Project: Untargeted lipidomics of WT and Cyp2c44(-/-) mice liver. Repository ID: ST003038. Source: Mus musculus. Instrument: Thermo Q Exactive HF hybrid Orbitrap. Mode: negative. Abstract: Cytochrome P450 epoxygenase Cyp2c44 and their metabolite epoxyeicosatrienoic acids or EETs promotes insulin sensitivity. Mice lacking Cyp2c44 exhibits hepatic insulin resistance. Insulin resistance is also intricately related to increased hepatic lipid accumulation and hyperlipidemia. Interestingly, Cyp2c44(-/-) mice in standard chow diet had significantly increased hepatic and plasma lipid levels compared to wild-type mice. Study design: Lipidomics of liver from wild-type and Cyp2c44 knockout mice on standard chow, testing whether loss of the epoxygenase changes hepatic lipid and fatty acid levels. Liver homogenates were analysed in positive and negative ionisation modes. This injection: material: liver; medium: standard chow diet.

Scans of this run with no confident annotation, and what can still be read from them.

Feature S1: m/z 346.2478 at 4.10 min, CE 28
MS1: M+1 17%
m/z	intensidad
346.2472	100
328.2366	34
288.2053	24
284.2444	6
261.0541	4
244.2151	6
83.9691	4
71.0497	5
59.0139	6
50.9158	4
Precursor loses H2O to 328.2366. By mass alone: 59.0139 C2H3O2-.

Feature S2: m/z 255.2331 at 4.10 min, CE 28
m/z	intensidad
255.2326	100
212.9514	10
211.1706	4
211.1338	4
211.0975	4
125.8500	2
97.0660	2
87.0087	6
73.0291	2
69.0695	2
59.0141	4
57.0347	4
Tentative composition C16H31O2-. The spectrum may be mixed.

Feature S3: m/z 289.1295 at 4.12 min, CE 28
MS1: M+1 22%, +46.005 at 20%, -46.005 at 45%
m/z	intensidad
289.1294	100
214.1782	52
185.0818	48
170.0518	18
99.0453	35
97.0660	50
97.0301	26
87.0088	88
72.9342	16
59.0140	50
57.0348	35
Tentative composition C13H21O7-.
Peaks:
  57.0348 = C3H5O-
  59.0140 = C2H3O2-
  87.0088 = C3H3O3-
  97.0301 = C5H5O2-
  97.0660 = C6H9O-
  99.0453 = C5H7O2-
  185.0818 = C9H13O4-
  289.1294 = C13H21O7- (precursor)

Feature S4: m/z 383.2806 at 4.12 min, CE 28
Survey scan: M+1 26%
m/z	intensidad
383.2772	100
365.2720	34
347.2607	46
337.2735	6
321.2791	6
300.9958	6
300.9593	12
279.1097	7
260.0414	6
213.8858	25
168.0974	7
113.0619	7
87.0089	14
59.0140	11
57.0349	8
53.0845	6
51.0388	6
Precursor loses 2 H2O to 347.2607. By mass alone: 87.0089 C3H3O3-, 59.0140 C2H3O2-, 57.0349 C3H5O-.

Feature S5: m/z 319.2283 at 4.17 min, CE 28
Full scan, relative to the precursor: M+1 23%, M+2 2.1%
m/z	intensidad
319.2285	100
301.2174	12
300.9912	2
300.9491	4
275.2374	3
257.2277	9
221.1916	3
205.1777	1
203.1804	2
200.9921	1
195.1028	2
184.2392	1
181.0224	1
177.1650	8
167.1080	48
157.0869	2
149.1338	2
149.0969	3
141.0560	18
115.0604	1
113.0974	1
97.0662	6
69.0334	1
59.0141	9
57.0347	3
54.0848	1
Ion C20H31O3-, likely [M-H]- of C20H32O3; structure open.
Peaks:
  57.0347 = C3H5O-
  59.0141 = C2H3O2-
  97.0662 = C6H9O-
  141.0560 = C7H9O3-
  149.0969 = C10H13O-
  157.0869 = C8H13O3-
  167.1080 = C10H15O2-
  177.1650 = C13H21-
  203.1804 = C15H23-
  221.1916 = C15H25O- loss of C5H6O2
  257.2277 = C19H29- loss of CH2O3
  275.2374 = C19H31O- loss of CO2
  301.2174 = C20H29O2- loss of H2O
  319.2285 = C20H31O3- (precursor)

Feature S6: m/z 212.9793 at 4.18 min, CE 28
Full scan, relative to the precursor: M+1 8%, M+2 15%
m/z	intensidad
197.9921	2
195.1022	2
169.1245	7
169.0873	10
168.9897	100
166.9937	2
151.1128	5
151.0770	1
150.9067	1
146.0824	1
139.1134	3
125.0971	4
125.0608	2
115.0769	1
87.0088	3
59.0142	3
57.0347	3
[M-H]- of C4HF7O2; probably PFBA, O=C(O)C(F)(F)C(F)(F)C(F)(F)F or a near isomer.
Peaks:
  168.9897 = C3F7- loss of CO2
Chance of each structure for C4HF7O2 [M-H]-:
  49% PFBA, O=C(O)C(F)(F)C(F)(F)C(F)(F)F
  51% none of these

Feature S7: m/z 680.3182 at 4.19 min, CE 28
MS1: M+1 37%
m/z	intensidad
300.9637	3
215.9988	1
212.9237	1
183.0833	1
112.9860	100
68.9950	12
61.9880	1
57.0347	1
Tentative composition C32H52NNaO11P-. Another ion of the same compound would help confirm this.
Peaks:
  68.9950 = CH2NaO2-
  112.9860 = C2H2NaO4-

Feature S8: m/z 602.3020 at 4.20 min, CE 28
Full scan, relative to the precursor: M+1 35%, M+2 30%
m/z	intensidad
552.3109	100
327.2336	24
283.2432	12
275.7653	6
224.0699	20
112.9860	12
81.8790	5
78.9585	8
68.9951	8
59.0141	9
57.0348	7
Tentative composition C30H50ClNO7P-.

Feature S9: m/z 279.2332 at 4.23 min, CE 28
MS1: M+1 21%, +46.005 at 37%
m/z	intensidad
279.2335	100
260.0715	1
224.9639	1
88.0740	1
Tentative composition C18H31O2-. May be an in-source fragment.

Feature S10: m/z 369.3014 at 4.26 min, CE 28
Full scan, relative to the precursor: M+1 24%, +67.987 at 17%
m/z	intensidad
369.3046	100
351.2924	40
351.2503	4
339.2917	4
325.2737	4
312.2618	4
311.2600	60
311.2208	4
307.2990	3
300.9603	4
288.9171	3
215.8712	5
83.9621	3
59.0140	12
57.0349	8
Formula candidates: C22H41O4- (score 0.94, explains 56%). If right, neutral C22H42O4, [M-H]-. If C22H41O4-: peaks explained: 351.2924 C22H39O3-, 339.2917 C21H39O3-, 311.2600 C19H35O3-, 59.0140 C2H3O2-, 57.0349 C3H5O-.

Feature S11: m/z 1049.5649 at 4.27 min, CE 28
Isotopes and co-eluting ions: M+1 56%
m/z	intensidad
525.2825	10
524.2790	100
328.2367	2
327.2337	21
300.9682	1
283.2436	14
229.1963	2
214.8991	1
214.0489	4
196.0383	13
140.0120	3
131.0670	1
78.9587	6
Tentative composition C54H87N2O14P2-. Some main peaks are unassigned, so the spectrum may be mixed.

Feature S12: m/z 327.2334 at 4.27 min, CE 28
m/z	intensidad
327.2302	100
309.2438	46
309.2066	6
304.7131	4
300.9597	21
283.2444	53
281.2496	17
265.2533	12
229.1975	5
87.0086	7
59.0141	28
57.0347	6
Precursor loses CO2 to 283.2444. By mass alone: 87.0086 C3H3O3-, 59.0141 C2H3O2-, 57.0347 C3H5O-. The spectrum may be mixed.

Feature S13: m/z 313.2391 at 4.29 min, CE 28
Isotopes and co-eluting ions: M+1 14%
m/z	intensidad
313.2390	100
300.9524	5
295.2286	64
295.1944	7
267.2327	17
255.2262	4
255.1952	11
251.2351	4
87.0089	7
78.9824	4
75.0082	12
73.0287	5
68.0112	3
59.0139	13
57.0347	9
Tentative composition C18H33O4-.
Peaks:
  57.0347 = C3H5O-
  59.0139 = C2H3O2-
  73.0287 = C3H5O2-
  75.0082 = C2H3O3-
  87.0089 = C3H3O3-
  267.2327 = C17H31O2- loss of CH2O2
  295.2286 = C18H31O3- loss of H2O
  313.2390 = C18H33O4- (precursor)

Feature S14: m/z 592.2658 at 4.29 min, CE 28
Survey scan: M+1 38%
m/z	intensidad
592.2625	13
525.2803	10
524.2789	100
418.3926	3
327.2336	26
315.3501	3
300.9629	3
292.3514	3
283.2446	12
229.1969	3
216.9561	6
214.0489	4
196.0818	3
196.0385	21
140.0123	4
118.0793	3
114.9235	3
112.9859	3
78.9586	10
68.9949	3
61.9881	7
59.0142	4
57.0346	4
Tentative composition C28H44NNaO9P-. Another ion of the same compound would help confirm this.
Peaks:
  78.9586 = O3P-
  283.2446 = C21H31-
  327.2336 = C22H31O2-
  592.2625 = C28H44NNaO9P- (precursor)

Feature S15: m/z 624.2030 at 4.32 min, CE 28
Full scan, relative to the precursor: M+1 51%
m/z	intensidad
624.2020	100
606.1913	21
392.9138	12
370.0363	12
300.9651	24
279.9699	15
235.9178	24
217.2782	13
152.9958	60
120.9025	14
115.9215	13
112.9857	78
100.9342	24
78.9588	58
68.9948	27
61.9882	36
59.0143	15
Precursor loses H2O to 606.1913. By mass alone: 59.0143 C2H3O2-.

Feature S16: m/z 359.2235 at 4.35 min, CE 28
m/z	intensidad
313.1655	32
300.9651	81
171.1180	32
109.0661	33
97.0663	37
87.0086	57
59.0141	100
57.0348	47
Tentative composition C22H31O4-. The spectrum may be mixed.
Peaks:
  57.0348 = C3H5O-
  59.0141 = C2H3O2-
  87.0086 = C3H3O3-
  97.0663 = C6H9O-
  109.0661 = C7H9O-
  171.1180 = C13H15-
Chance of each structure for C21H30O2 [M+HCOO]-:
  39% Methyl dehydroabietate, COC(=O)C1(C)CCCC2(C)c3ccc(C(C)C)cc3CCC12
  61% none of these

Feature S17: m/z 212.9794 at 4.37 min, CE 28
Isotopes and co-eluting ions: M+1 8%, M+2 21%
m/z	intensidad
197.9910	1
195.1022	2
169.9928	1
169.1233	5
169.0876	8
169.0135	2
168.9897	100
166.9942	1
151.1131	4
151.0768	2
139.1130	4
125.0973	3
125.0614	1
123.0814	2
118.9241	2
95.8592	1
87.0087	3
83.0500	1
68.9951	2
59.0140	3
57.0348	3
[M-H]- of C4HF7O2; probably PFBA, O=C(O)C(F)(F)C(F)(F)C(F)(F)F or a near isomer.
Peaks:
  168.9897 = C3F7- loss of CO2
Chance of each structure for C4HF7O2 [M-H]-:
  49% PFBA, O=C(O)C(F)(F)C(F)(F)C(F)(F)F
  51% none of these

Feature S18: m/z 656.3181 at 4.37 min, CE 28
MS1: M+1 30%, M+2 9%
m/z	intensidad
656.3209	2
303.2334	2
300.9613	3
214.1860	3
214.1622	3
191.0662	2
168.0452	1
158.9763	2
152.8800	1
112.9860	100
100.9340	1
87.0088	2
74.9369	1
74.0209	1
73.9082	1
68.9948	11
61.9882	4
Tentative composition C30H52NNaO11P-. Another ion of the same compound would help confirm this.
Peaks:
  112.9860 = C2H2NaO4-
  656.3209 = C30H52NNaO11P- (precursor)

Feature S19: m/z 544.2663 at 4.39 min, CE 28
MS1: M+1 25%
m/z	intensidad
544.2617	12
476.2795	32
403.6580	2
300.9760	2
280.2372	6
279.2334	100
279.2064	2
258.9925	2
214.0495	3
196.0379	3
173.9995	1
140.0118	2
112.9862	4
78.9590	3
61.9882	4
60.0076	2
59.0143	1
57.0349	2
Likely the lipid LPE 18:2 (C23H44NO7P, [M-H+HCOONa]-). Another ion of the same compound would help confirm this.
Peaks:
  279.2334 = C18H31O2-
  476.2795 = C23H43NO7P- loss of CHNaO2
  544.2617 = C24H44NNaO9P- (precursor)
